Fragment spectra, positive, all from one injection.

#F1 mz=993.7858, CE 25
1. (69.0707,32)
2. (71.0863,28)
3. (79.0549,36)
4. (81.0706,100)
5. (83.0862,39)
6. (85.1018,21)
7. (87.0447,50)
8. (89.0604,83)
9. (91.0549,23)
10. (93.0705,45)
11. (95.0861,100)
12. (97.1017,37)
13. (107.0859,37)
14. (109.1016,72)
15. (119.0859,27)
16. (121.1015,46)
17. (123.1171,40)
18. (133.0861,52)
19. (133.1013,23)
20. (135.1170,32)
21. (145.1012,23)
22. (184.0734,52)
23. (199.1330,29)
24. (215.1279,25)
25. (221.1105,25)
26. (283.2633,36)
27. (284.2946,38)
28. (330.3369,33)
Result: By mass alone: 109.1016 C8H13+, 107.0859 C8H11+, 97.1017 C7H13+, 95.0861 C7H11+, 93.0705 C7H9+, 91.0549 C7H7+, 89.0604 C4H9O2+, 87.0447 C4H7O2+, 85.1018 C6H13+, 83.0862 C6H11+, 81.0706 C6H9+, 79.0549 C6H7+, 71.0863 C5H11+, 69.0707 C5H9+.

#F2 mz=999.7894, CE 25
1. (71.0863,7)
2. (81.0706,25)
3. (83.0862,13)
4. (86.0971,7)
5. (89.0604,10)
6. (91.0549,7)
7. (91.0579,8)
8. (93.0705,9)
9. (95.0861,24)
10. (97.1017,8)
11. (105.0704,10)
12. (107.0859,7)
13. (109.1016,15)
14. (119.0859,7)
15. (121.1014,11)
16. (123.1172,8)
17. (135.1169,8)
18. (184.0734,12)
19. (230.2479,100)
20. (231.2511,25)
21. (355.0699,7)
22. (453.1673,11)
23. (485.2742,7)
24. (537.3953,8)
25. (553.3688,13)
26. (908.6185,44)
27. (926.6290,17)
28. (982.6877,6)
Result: By mass alone: 119.0859 C9H11+, 109.1016 C8H13+, 107.0859 C8H11+, 105.0704 C8H9+, 97.1017 C7H13+, 95.0861 C7H11+, 93.0705 C7H9+, 91.0549 C7H7+, 89.0604 C4H9O2+, 86.0971 C5H12N+, 83.0862 C6H11+, 81.0706 C6H9+, 71.0863 C5H11+.

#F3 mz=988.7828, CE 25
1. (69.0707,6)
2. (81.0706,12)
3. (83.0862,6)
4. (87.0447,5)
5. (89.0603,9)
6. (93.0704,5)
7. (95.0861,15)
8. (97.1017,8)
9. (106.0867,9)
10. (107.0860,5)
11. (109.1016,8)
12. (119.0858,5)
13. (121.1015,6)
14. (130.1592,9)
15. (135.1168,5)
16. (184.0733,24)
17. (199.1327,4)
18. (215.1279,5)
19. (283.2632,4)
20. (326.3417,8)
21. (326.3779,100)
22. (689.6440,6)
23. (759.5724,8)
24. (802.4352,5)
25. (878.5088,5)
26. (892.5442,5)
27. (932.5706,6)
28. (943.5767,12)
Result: By mass alone: 109.1016 C8H13+, 106.0867 C4H12NO2+, 97.1017 C7H13+, 95.0861 C7H11+, 89.0603 C4H9O2+, 83.0862 C6H11+, 81.0706 C6H9+, 69.0707 C5H9+.

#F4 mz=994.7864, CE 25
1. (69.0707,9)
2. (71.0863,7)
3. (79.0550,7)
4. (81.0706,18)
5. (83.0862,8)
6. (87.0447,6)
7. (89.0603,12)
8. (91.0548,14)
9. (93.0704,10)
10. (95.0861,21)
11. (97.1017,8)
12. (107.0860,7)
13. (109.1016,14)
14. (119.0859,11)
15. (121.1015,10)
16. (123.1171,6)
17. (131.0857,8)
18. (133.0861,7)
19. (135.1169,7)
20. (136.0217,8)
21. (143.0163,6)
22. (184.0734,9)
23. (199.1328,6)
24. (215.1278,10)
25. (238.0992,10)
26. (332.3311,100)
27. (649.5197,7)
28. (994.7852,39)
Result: By mass alone: 109.1016 C8H13+, 107.0860 C8H11+, 97.1017 C7H13+, 95.0861 C7H11+, 93.0704 C7H9+, 91.0548 C7H7+, 89.0603 C4H9O2+, 87.0447 C4H7O2+, 83.0862 C6H11+, 81.0706 C6H9+, 79.0550 C6H7+, 71.0863 C5H11+, 69.0707 C5H9+.

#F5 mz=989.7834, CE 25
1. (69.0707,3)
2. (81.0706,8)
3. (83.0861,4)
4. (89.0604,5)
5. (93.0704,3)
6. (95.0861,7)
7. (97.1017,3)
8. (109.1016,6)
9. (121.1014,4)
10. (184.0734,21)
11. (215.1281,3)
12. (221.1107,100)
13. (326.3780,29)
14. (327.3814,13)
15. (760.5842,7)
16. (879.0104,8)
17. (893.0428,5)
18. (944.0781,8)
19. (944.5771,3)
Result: By mass alone: 109.1016 C8H13+, 95.0861 C7H11+, 89.0604 C4H9O2+, 81.0706 C6H9+.

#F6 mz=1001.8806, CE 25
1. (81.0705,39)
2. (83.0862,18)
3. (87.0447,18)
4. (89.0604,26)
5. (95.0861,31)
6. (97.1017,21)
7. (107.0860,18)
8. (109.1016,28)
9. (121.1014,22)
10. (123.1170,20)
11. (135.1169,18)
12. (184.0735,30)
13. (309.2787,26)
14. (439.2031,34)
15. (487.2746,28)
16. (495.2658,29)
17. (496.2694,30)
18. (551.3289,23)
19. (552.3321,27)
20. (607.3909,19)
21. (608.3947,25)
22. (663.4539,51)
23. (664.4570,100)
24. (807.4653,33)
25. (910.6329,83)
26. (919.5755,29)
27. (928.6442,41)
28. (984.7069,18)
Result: By mass alone: 109.1016 C8H13+, 107.0860 C8H11+, 97.1017 C7H13+, 95.0861 C7H11+, 89.0604 C4H9O2+, 87.0447 C4H7O2+, 83.0862 C6H11+, 81.0705 C6H9+.

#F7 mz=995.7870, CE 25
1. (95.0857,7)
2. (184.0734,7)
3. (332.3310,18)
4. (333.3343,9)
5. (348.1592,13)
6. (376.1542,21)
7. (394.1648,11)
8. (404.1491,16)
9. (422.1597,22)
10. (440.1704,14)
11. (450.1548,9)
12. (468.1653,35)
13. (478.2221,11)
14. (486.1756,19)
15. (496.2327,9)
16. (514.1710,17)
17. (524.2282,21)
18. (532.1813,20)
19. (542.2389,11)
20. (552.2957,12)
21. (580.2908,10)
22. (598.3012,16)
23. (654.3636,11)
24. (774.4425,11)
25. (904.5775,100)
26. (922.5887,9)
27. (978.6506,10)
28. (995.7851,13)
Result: By mass alone: 95.0857 C7H11+.

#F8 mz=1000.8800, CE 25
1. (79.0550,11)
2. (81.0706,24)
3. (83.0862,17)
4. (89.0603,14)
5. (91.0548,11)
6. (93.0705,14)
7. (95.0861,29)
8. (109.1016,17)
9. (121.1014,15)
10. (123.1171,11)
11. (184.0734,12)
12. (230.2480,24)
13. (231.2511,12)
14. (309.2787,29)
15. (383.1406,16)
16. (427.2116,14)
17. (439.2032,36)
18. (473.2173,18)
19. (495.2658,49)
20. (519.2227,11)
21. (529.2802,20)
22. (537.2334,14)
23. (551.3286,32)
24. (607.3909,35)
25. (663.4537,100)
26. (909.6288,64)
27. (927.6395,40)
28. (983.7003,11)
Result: By mass alone: 109.1016 C8H13+, 95.0861 C7H11+, 93.0705 C7H9+, 91.0548 C7H7+, 89.0603 C4H9O2+, 83.0862 C6H11+, 81.0706 C6H9+, 79.0550 C6H7+.

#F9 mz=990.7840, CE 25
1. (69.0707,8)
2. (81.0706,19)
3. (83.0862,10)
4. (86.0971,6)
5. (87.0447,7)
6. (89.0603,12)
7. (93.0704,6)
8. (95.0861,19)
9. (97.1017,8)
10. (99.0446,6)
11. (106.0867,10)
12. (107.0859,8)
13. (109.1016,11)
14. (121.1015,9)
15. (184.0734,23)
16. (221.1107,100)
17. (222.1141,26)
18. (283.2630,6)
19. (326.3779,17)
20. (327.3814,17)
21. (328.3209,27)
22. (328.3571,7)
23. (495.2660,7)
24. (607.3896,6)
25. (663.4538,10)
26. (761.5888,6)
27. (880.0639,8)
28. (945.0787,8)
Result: Tentative composition C55H108NO13+.

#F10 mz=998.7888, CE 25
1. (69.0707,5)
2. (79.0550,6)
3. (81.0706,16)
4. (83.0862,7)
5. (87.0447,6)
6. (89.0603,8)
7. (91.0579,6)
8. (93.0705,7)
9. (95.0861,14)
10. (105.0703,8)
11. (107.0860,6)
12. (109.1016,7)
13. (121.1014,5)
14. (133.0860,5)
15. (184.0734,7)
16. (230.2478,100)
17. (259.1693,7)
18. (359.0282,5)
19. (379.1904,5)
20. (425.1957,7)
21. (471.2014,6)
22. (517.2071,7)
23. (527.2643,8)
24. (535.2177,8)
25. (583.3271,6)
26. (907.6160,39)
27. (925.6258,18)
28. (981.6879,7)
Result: By mass alone: 109.1016 C8H13+, 107.0860 C8H11+, 105.0703 C8H9+, 95.0861 C7H11+, 93.0705 C7H9+, 89.0603 C4H9O2+, 87.0447 C4H7O2+, 83.0862 C6H11+, 81.0706 C6H9+, 79.0550 C6H7+, 69.0707 C5H9+.

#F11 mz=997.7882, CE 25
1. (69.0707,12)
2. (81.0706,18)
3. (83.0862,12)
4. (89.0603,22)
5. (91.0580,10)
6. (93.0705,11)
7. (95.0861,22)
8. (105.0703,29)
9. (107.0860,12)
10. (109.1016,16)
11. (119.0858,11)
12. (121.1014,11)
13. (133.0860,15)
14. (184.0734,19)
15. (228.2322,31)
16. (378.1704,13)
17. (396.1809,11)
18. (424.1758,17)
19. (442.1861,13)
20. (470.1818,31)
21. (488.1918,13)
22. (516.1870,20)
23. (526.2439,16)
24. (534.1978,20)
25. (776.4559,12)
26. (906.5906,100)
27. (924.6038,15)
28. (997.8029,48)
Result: By mass alone: 109.1016 C8H13+, 107.0860 C8H11+, 105.0703 C8H9+, 95.0861 C7H11+, 93.0705 C7H9+, 89.0603 C4H9O2+, 83.0862 C6H11+, 81.0706 C6H9+, 69.0707 C5H9+.

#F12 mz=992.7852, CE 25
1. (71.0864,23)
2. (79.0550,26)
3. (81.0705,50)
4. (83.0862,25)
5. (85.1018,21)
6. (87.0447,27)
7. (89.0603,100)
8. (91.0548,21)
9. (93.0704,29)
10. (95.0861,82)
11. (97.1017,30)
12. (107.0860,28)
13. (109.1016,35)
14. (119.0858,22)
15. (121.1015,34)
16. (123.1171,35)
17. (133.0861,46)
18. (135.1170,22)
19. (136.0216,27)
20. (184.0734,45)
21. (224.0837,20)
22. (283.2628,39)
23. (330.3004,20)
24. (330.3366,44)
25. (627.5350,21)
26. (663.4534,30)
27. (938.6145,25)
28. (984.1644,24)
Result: By mass alone: 109.1016 C8H13+, 107.0860 C8H11+, 97.1017 C7H13+, 95.0861 C7H11+, 93.0704 C7H9+, 91.0548 C7H7+, 89.0603 C4H9O2+, 87.0447 C4H7O2+, 85.1018 C6H13+, 83.0862 C6H11+, 81.0705 C6H9+, 79.0550 C6H7+, 71.0864 C5H11+.

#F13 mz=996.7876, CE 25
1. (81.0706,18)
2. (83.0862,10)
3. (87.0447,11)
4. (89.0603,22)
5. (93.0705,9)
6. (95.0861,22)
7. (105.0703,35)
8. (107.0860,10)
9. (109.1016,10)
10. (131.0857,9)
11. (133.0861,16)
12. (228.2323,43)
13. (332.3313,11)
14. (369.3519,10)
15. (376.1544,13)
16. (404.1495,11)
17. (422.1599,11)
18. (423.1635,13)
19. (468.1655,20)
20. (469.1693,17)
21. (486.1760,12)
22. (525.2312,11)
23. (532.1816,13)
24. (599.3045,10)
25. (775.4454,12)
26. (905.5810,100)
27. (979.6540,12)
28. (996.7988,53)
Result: By mass alone: 109.1016 C8H13+, 107.0860 C8H11+, 105.0703 C8H9+, 95.0861 C7H11+, 93.0705 C7H9+, 89.0603 C4H9O2+, 87.0447 C4H7O2+, 83.0862 C6H11+, 81.0706 C6H9+.

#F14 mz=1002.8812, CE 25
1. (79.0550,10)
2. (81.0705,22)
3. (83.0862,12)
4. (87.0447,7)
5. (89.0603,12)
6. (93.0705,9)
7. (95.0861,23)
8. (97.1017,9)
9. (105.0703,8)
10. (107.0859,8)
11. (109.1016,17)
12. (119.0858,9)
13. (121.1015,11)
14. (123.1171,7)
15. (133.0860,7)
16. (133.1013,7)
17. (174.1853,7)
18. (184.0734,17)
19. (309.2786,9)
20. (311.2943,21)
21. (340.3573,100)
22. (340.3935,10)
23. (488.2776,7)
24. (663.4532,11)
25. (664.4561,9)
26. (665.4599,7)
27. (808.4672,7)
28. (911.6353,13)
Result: By mass alone: 109.1016 C8H13+, 107.0859 C8H11+, 105.0703 C8H9+, 97.1017 C7H13+, 95.0861 C7H11+, 93.0705 C7H9+, 89.0603 C4H9O2+, 87.0447 C4H7O2+, 83.0862 C6H11+, 81.0705 C6H9+, 79.0550 C6H7+.

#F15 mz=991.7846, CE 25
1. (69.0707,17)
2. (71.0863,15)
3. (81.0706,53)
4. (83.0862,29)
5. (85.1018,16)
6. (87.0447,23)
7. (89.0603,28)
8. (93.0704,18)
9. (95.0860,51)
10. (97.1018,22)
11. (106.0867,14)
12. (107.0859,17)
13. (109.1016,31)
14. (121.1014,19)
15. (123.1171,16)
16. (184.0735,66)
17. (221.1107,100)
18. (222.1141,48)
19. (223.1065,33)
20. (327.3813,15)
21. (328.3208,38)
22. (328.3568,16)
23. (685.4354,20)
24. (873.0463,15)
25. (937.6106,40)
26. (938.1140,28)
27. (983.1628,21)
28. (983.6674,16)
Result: By mass alone: 109.1016 C8H13+, 107.0859 C8H11+, 106.0867 C4H12NO2+, 97.1018 C7H13+, 95.0860 C7H11+, 93.0704 C7H9+, 89.0603 C4H9O2+, 87.0447 C4H7O2+, 85.1018 C6H13+, 83.0862 C6H11+, 81.0706 C6H9+, 71.0863 C5H11+, 69.0707 C5H9+.

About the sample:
Organism: Mus musculus
Mass spectrometer: Thermo Q Exactive Plus Orbitrap
Treatment: 50 nm polystyrene nanoplastic
Dose: 100 mg/kg body weight weekly
Material: liver
Time: 12 weeks
This injection: condition: 50 nm; chromatography: None (Direct infusion)
Project: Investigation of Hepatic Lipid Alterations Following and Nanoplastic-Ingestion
